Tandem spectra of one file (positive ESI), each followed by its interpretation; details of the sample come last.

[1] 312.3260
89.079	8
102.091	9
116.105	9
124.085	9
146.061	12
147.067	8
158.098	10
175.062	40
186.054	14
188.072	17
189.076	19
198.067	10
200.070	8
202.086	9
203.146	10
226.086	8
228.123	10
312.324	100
Tentative composition C20H42NO+. A better scan would help confirm this. Retention time: 9.9 min.

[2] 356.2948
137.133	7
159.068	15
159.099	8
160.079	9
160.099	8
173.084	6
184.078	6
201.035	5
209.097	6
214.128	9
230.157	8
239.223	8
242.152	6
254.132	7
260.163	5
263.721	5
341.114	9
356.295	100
Tentative composition C24H38NO+. Retention time: 8.8 min.

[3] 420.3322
80.945	8
91.058	10
101.073	7
129.095	10
159.172	10
171.037	8
171.138	100	C10H19O2+
172.141	36
178.121	7
209.983	6
211.154	7
252.054	8
265.263	8
283.262	7	C18H35O2+
307.023	7
309.127	8
324.152	7
332.972	7
[M+NH4]+ of C22H42O6; a weak lead is Triethylene glycol bis(2-ethylhexanoate), CCCCC(CC)C(=O)OCCOCCOCCOC(=O)C(CC)CCCC or something close to it. Retention time: 8.6 min.

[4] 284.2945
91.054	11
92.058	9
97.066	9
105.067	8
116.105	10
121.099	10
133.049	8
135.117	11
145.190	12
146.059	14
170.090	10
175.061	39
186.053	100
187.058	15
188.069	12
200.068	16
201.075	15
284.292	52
Tentative composition C18H38NO+. Some main peaks are unassigned, so the spectrum may be mixed. Retention time: 9.2 min.

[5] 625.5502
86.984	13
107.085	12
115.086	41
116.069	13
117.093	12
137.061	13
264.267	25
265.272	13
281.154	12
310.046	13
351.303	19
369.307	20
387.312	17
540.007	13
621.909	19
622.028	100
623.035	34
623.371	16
Tentative composition C37H73N2O5+. Some main peaks are unassigned, so the spectrum may be mixed. Retention time: 9.0 min.

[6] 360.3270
77.037	8	C6H5+
79.053	9	C6H7+
85.104	11
88.076	11	C4H10NO+
101.027	8
103.053	8	C8H7+
105.070	100	C8H9+
107.083	12
122.098	13
129.057	8
137.133	8	C10H17+
149.022	10
184.067	8
186.104	8
222.025	11
264.271	8	C18H34N+
278.064	10
358.353	10
Likely formula C24H41NO ([M+H]+, ion C24H42NO+). Retention time: 9.4 min.

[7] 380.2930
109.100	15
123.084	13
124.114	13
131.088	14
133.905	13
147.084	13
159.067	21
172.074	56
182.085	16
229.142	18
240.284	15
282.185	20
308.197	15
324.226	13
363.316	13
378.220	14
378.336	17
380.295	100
Tentative composition C26H38NO+. A better scan would help confirm this. Retention time: 8.4 min.

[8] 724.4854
85.028	14	C4H5O2+
95.087	15	C7H11+
129.054	31	C6H9O3+
147.064	22
163.148	18	C12H19+
171.065	14	C8H11O4+
178.060	15
181.157	100
184.072	17
195.067	15
199.170	77	C12H23O2+
200.175	25
227.116	14
227.201	28	C14H27O2+
275.112	27	C12H19O7+
315.106	23	C14H19O8+
666.492	15
685.443	14
Tentative composition C36H70NO13+. Retention time: 8.3 min.
Ranked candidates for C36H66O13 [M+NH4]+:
- 0.10 CCCCCCCCCC(CC(=O)O)OC(=O)CC(CCCCCCCCC)OC1OC(C)C(O)C(O)C1OC1OC(C)C(O)C(O)C1O
- 0.08 CCCCCCOC(=O)CCCCCCCC=CCCCCCCC(C)OC1OC(CO)C(O)C(O)C1OC1OC(CO)C(O)C(O)C1O
- 0.04 CCCCCCCCCCCC(=O)OCC1OC(COC(=O)CCCCCCCCCCC)(OC2OC(CO)C(O)C(O)C2O)C(O)C1O
- 0.04 CCCCCCCCCCCC(=O)OCC1OC(OC2C(CO)OC(O)C(O)C2OC(=O)CCCCCCCCCCC)C(O)C(O)C1O
- 0.03 CCCCCCCCCCCC(=O)OCC1OC(OC2(CO)OC(COC(=O)CCCCCCCCCCC)C(O)C2O)C(O)C(O)C1O
- 0.71 none of these

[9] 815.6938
117.062	7
123.038	7
124.999	9
146.984	15	C4H4O4P+
182.165	9
183.146	7
184.074	100	C5H15NO4P+
185.077	20
227.085	7
274.880	8
295.185	8
416.292	7
457.311	8
461.278	9
538.394	8
697.473	8
753.576	7
812.654	10
Likely formula C47H95N2O6P ([M+H]+, ion C47H96N2O6P+). A better scan would help confirm this. Retention time: 8.1 min.

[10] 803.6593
117.058	9
125.001	8
140.070	7	C7H10NO2+
157.117	7
183.975	8
184.073	100	C5H15NO4P+
184.113	9	C13H14N+
185.075	13
209.116	8	C12H17O3+
287.075	8
475.292	8
517.372	8
644.997	7
645.548	9
661.604	9
690.644	9	C44H84NO4+
801.675	10
803.654	10
Tentative composition C45H92N2O7P+. A better scan would help confirm this. Retention time: 8.7 min.

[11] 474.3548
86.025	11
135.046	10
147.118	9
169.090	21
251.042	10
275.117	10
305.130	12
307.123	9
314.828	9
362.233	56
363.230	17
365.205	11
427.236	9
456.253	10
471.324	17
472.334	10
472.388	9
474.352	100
Fragments with one fitting formula: 147.118 C11H15+, 86.025 C3H4NO2+. Formula: undetermined. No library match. Retention time: 9.8 min.

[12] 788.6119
97.102	5	C7H13+
124.997	7
142.945	6
184.072	100	C5H15NO4P+
185.073	12
234.043	6
280.835	5
338.808	5
342.304	6
348.897	6
437.184	6
490.295	6	C24H45NO7P+
493.372	5
607.558	5
689.638	9
691.637	5
749.391	7
786.598	5
Likely formula C44H86NO8P ([M+H]+, ion C44H87NO8P+). Likely class: Glycerophospholipids. Retention time: 8.1 min.

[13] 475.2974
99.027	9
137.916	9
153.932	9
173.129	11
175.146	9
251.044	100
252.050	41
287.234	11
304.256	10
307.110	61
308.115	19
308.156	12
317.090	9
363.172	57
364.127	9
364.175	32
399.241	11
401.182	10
Tentative composition C28H44O4P+. Retention time: 8.2 min.

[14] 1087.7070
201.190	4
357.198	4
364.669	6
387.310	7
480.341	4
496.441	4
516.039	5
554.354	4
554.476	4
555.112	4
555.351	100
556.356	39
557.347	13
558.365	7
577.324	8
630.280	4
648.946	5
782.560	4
Tentative composition C56H104NaO18+. A better scan would help confirm this. Some main peaks are unassigned, so the spectrum may be mixed. Retention time: 8.2 min.

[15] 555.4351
124.114	14
163.108	20	C6H15N2O3+
185.854	12
190.121	37	C12H16NO+
191.120	18
208.134	25	C12H18NO2+
218.120	35
236.125	100
237.131	16
252.124	19	C13H18NO4+
254.138	71	C13H20NO4+
255.138	22	C17H19O2+
263.204	15
264.264	19
265.272	13
303.154	14	C13H23N2O6+
327.194	14	C16H27N2O5+
391.280	15	C19H39N2O6+
Tentative composition C31H59N2O6+. Another ion of the same compound would help confirm this. Retention time: 9.7 min.

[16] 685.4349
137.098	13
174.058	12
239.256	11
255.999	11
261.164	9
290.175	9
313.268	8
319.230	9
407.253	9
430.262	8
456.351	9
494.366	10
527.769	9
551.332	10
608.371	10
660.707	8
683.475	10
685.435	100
Tentative composition C42H63NaO4P+. Another ion of the same compound would help confirm this. Retention time: 9.5 min.

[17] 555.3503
103.975	4
152.991	4
160.955	4
169.045	5
170.058	4
187.057	7	C6H12NaO5+
211.128	23
212.134	7
239.161	29	C12H24NaO3+
240.164	5
357.188	25	C16H30NaO7+
358.199	8
369.334	5	C23H45O3+
385.222	7
409.293	38	C22H42NaO5+
410.295	14
411.300	6
555.348	100	C28H52NaO9+ (precursor)
[M+Na]+ of C28H52O9; a weak lead is CCCCCCCCCC(CC(=O)O)OC(=O)CC(CCCCCCC)OC1OC(C)C(O)C(O)C1O or something close to it. Retention time: 8.1 min.
Ranked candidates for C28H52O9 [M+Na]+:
- 0.40 CCCCCCCCCC(CC(=O)O)OC(=O)CC(CCCCCCC)OC1OC(C)C(O)C(O)C1O
- 0.15 CCCCCCCCCC(CC(=O)OC(CCCCCCC)CC(=O)O)OC1OC(C)C(O)C(O)C1O
- 0.45 none of these

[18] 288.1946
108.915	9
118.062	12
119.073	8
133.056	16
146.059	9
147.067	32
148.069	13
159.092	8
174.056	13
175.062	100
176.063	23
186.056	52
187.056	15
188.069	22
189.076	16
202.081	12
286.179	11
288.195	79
Tentative composition C18H26NO2+. Retention time: 8.5 min.

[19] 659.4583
87.042	10
124.094	11
197.089	10	C7H14N2NaO3+
237.078	9
269.151	15
381.303	12	C23H41O4+
417.281	11	C20H42NaO7+
418.269	11
445.270	14	C23H38N2NaO5+
464.288	9
466.328	9	C28H45NNaO3+
495.269	15
547.333	21	C28H48N2NaO7+
551.323	10
599.440	17	C34H60N2NaO5+
600.435	11
607.392	20
659.463	100	C36H64N2NaO7+ (precursor)
Likely formula C36H64N2O7 ([M+Na]+, ion C36H64N2NaO7+). A better scan would help confirm this. Retention time: 9.7 min.

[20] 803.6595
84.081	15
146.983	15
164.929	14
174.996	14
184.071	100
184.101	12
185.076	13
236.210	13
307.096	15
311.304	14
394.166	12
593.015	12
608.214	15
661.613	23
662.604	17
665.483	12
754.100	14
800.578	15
Ion formula C45H92N2O7P+; adduct and structure open. A better scan would help confirm this. Retention time: 8.1 min.

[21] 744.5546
85.104	14
125.068	12
163.148	10	C12H19+
164.010	11	C4H7NO4P+
184.074	100	C5H15NO4P+
195.007	11
221.116	10	C13H17O3+
267.278	11
276.121	10
358.215	10
388.245	11	C16H39NO7P+
446.213	10
501.348	10
603.534	33	C39H71O4+
604.535	27
605.552	25	C39H73O4+
682.484	16	C38H69NO7P+
742.605	14
Tentative composition C41H79NO8P+. Likely class: Glycerophospholipids. Retention time: 9.3 min.

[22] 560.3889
95.091	16
177.087	21	C9H14NaO2+
179.071	23	C10H11O3+
183.108	14
195.777	14
208.136	17
209.135	13
215.098	17
236.129	37	C13H18NO3+
302.152	16
403.204	51
446.251	20	C23H37NNaO6+
448.270	36	C23H39NNaO6+
449.277	17
515.326	17
516.328	17	C28H47NNaO6+
558.370	20
560.392	100	C31H55NNaO6+ (precursor)
Tentative composition C31H55NNaO6+. A better scan would help confirm this. Retention time: 9.6 min.

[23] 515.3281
111.117	11	C8H15+
128.071	11
149.130	11
197.037	17	C9H10O3P+
256.264	15
264.260	11
284.266	16
291.079	71	C15H16O4P+
347.137	79
347.180	12	C20H28O3P+
347.216	12
348.142	25
403.204	100	C23H32O4P+
404.206	44
405.197	10
459.263	24	C27H40O4P+
460.271	12
512.513	10
Likely formula C31H47O4P ([M+H]+, ion C31H48O4P+). Retention time: 9.5 min.
Ranked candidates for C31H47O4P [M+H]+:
- 0.06 CC(=O)CP(=O)(Oc1ccc(C(C)(C)C)cc1C(C)(C)C)Oc1ccc(C(C)(C)C)cc1C(C)(C)C (in silico)
- 0.06 CC(C)(C)c1cc2c(c(C(C)(C)C)c1)OP(=O)(O)Oc1c(cc(C(C)(C)C)cc1C(C)(C)C)CCC2
- 0.88 none of these

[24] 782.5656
146.984	15	C4H4O4P+
164.995	10	C4H6O5P+
179.828	6
184.072	100	C5H15NO4P+
185.075	9
186.079	7
189.008	7
340.301	8	C24H38N+
341.308	7
423.379	7
424.369	7
433.223	7
463.329	7
530.293	9
600.504	9
676.859	9
723.497	7	C41H72O8P+
782.564	18	C44H81NO8P+ (precursor)
Likely the lipid PC 36:4 (C44H80NO8P, [M+H]+). Retention time: 8.9 min.

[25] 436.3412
83.087	10
111.077	10
121.031	15
149.023	100	C8H5O3+
149.048	12
169.124	13	C10H17O2+
181.045	10
195.001	11
198.154	10
214.998	12
220.076	11
249.162	10
262.248	10
294.355	13
323.153	10
388.181	10
393.289	11
415.379	9
Tentative composition C26H46NO4+. Likely class: Benzene and substituted derivatives. Retention time: 9.8 min.

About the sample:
Study organism: Homo sapiens
MS platform: maXis
Preparation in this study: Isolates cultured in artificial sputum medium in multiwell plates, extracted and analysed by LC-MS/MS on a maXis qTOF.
Medium: artificial sputum medium
Material: culture
Data set: CF Strains ASM Media
Repository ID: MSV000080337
